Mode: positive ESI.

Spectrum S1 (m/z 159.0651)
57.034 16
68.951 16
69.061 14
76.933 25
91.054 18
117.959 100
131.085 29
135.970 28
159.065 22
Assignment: Best ion formula, uncertain: C7H11O4+. This scan alone may not settle the call. tR 202 s.

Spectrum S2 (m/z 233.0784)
91.054 5 C7H7+
93.069 6 C7H9+
107.086 7 C8H11+
139.039 39 C7H7O3+ (C4H7NaO lost)
145.102 6
154.907 6
187.148 37
208.904 5
233.078 100 C11H14NaO4+ precursor
Assignment: C11H14NaO4+; most likely C11H14O4 as [M+Na]+. No structure assigned. This scan alone may not settle the call. tR 204 s.
Chance of each structure for C11H14O4 [M+Na]+: 0.12 COc1ccc(CCC(=O)O)cc1OC | 0.88 not listed

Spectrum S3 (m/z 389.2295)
371.219 26 C21H32NaO4+ (H2O lost)
372.222 3
389.230 100 C21H34NaO5+ precursor
Assignment: Tentatively Arbaprostil, CCCCCC(C)(O)C=CC1C(O)CC(=O)C1CC=CCCCC(=O)O (C21H34O5, [M+Na]+). Likely class: Fatty Acyls. tR 204 s.
Chance of each structure for C21H34O5 [M+Na]+: 0.65 Arbaprostil, CCCCCC(C)(O)C=CC1C(O)CC(=O)C1CC=CCCCC(=O)O | 0.04 Prostaglandin E2 methyl ester, CCCCCC(O)C=CC1C(O)CC(=O)C1CC=CCCCC(=O)OC | 0.03 CCCCCC(O)C=CC1C(CCCCCCC(=O)O)=C(C=O)CC1O | 0.28 not listed

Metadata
Organism: Rattus
Instrument: Q Exactive
Study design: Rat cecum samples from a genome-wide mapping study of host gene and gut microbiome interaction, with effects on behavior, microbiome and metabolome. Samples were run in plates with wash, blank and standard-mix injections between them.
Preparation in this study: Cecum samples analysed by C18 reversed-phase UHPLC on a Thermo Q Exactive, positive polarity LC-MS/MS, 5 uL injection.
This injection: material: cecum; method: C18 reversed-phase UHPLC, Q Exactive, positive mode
Data set: SEED - Rat Cecum
